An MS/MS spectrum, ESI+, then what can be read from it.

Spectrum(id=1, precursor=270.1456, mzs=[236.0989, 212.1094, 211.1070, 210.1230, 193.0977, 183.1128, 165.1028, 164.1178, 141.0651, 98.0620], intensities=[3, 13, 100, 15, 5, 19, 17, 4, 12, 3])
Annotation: Precursor loses C2H4O2 to 210.1230. Candidate ion formulas, none certain: C12H20N3O4+ (score 0.40, explains 81%). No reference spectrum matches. tR 1.3 min.

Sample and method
Organism listed for the study: Colostethus panamansis
MS platform: maXis
Medium: R2A broth
Setting: ventral skin
Extract: ethyl acetate
Dataset: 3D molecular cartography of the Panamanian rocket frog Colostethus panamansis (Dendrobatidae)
Tags: Colostethus panamansis, 3D molecular cartography, skin-associated bacteria
